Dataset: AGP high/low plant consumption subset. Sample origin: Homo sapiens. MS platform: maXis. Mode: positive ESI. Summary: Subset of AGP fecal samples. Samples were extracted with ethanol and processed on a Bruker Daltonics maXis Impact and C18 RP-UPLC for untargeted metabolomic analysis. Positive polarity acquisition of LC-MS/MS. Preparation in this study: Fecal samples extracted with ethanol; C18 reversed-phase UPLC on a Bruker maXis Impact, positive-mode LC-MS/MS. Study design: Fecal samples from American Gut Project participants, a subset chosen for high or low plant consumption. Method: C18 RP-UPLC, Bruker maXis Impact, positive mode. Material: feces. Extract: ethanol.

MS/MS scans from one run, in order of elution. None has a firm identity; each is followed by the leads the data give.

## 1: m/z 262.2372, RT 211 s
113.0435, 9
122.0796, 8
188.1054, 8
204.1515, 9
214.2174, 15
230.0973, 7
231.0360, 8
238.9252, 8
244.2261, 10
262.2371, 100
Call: Tentative composition C14H32NO3+. This scan alone may not settle the call.

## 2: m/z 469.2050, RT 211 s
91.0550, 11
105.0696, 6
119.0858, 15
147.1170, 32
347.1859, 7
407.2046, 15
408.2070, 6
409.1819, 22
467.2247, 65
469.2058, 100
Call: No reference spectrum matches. No formula scored well. Low-mass fragments fit 147.1170 C11H15+, 119.0858 C9H11+, 105.0696 C8H9+, 91.0550 C7H7+.

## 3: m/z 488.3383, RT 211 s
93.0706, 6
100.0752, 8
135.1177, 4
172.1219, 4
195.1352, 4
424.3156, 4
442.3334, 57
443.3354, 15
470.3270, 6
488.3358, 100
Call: Tentative composition C29H46NO5+. This scan alone may not settle the call.
Peak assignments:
- m/z 488.3358 C29H46NO5+ (precursor)
- m/z 470.3270 C29H44NO4+ (loss of H2O)
- m/z 442.3334 C28H44NO3+ (loss of CH2O2)
- m/z 135.1177 C10H15+
- m/z 100.0752 C5H10NO+
- m/z 93.0706 C7H9+

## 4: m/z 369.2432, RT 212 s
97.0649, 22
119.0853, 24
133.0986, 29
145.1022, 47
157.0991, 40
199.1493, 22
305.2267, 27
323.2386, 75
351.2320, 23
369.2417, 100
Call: Tentative composition C24H33O3+.

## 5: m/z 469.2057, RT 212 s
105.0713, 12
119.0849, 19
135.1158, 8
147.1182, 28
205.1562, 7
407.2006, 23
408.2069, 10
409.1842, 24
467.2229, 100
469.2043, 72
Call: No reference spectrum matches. No formula scored well. Losses from the precursor: C2H4O2 to 409.1842.

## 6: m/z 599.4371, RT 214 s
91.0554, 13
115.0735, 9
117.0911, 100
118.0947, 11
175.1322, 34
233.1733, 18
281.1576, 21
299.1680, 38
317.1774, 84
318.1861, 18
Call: Tentative composition C30H63O11+. The call may need more than this one scan.

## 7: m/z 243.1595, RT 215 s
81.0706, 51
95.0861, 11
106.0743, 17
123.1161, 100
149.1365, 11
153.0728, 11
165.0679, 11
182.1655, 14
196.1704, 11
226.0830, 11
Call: Ion C13H23O4+, likely [M+H]+ of C13H22O4; structure open. This scan alone may not settle the call.
Peak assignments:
- m/z 123.1161 C9H15+
- m/z 95.0861 C7H11+
- m/z 81.0706 C6H9+

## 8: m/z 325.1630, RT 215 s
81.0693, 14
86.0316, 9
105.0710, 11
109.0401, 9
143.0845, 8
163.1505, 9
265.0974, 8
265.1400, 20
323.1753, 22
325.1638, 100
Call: Tentative composition C15H26NaO6+. This scan alone may not settle the call.

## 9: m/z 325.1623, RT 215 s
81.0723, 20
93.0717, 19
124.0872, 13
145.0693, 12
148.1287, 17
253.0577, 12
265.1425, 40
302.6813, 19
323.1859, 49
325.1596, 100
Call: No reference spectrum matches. No formula scored well. Losses from the precursor: C2H4O2 to 265.1425. Low-mass fragments fit 124.0872 C6H10N3+.

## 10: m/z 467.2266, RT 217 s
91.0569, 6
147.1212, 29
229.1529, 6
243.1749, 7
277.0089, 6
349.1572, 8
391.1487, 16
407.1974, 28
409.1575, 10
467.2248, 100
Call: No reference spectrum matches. No formula scored well.

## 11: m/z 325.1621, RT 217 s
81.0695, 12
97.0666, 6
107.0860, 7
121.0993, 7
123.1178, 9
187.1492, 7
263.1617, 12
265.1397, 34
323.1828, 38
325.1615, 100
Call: Tentative composition C15H26NaO6+.

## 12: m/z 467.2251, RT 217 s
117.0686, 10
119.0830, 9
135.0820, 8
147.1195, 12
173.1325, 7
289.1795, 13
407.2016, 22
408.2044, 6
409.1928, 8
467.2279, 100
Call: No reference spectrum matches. No formula scored well. Low-mass fragments fit 173.1325 C13H17+.

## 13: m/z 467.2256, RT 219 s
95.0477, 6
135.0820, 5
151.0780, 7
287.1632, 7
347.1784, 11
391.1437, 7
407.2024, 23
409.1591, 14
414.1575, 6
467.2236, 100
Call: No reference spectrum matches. No formula scored well. Losses from the precursor: C6H12O6 to 287.1632.

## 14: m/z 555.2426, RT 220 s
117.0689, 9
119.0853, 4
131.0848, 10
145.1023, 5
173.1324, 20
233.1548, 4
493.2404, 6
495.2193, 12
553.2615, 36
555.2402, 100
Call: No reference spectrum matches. No formula scored well. Low-mass fragments fit 173.1324 C13H17+, 119.0853 C9H11+.

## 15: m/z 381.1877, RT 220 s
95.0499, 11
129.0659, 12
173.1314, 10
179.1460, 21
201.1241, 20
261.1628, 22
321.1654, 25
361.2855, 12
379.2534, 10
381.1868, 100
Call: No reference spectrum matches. No formula scored well. Losses from the precursor: C6H12O6 to 201.1241. Low-mass fragments fit 129.0659 C5H9N2O2+, 95.0499 C6H7O+.

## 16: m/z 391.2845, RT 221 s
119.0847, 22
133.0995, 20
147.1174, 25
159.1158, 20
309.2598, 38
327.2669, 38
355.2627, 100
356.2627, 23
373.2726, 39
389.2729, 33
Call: [M+H]+ of C24H38O4; a weak lead is 12-Ketolithocholic acid, CC(CCC(=O)O)C1CCC2C3CCC4CC(O)CCC4(C)C3CC(=O)C12C or something close to it.

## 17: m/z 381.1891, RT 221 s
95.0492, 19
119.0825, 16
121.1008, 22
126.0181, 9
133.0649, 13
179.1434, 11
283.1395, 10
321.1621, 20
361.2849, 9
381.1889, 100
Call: Tentative composition C18H30NaO7+. This scan alone may not settle the call.

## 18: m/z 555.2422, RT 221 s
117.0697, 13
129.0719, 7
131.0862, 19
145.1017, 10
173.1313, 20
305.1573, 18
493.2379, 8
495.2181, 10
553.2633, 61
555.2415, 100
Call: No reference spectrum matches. No formula scored well. Low-mass fragments fit 145.1017 C11H13+, 131.0862 C10H11+, 117.0697 C9H9+.

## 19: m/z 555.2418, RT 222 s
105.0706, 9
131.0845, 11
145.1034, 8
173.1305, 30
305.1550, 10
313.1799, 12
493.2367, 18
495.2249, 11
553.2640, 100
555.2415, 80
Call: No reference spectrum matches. No formula scored well. Low-mass fragments fit 105.0706 C8H9+.

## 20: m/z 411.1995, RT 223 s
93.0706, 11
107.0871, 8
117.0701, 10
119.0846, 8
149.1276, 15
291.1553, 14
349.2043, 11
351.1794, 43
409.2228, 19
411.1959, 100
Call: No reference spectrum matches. No formula scored well. Losses from the precursor: C2H4O2 to 351.1794. Low-mass fragments fit 117.0701 C9H9+.

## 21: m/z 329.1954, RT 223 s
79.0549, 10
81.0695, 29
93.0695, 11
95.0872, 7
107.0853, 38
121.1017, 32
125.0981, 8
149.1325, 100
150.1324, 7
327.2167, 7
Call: Ion C17H29O6+, likely [M+H]+ of C17H28O6; structure open. Likely class: Carboxylic acids and derivatives.
Peak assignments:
- m/z 149.1325 C11H17+
- m/z 121.1017 C9H13+
- m/z 107.0853 C8H11+
- m/z 93.0695 C7H9+
- m/z 81.0695 C6H9+
- m/z 79.0549 C6H7+

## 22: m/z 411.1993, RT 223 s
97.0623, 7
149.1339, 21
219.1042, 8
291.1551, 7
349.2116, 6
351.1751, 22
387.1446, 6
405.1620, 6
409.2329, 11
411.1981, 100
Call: Tentative composition C19H32NaO8+.

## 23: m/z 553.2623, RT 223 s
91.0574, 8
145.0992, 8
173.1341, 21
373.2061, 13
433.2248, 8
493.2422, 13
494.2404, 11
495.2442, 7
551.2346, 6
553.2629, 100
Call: Tentative composition C26H42NaO11+. This scan alone may not settle the call.

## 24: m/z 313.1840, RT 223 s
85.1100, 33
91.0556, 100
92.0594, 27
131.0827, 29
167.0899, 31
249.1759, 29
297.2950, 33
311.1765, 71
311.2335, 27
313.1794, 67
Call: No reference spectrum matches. No formula scored well.

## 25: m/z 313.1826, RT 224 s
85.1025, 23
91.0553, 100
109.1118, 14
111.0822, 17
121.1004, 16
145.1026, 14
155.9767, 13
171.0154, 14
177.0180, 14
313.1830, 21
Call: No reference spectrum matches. No formula scored well.

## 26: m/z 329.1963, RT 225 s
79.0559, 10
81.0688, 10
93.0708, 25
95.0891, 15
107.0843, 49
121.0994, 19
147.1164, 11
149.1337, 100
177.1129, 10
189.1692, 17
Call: Ion C17H29O6+, likely [M+H]+ of C17H28O6; structure open. This scan alone may not settle the call.
Peak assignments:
- m/z 177.1129 C8H17O4+
- m/z 149.1337 C11H17+
- m/z 147.1164 C11H15+
- m/z 93.0708 C7H9+

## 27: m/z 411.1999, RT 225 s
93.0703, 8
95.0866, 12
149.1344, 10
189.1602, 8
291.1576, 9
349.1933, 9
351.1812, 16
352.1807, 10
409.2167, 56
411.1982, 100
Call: Ion formula C19H32NaO8+; adduct and structure open. This scan alone may not settle the call.

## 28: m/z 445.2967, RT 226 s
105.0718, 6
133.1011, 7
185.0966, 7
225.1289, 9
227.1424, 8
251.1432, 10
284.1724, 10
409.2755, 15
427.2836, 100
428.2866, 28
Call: Ion formula C27H41O5+; adduct and structure open. This scan alone may not settle the call.

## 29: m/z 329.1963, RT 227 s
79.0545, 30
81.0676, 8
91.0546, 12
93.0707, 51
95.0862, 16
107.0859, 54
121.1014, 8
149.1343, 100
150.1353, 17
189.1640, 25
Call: Ion C17H29O6+, likely [M+H]+ of C17H28O6; structure open. Likely class: Carboxylic acids and derivatives.
Peak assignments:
- m/z 189.1640 C14H21+
- m/z 121.1014 C9H13+
- m/z 107.0859 C8H11+
- m/z 95.0862 C7H11+
- m/z 93.0707 C7H9+
- m/z 91.0546 C7H7+
- m/z 79.0545 C6H7+

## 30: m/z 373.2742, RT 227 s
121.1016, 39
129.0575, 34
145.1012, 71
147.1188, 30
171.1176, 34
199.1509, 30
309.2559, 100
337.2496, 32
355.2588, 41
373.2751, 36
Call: Ion formula C24H37O3+; adduct and structure open.
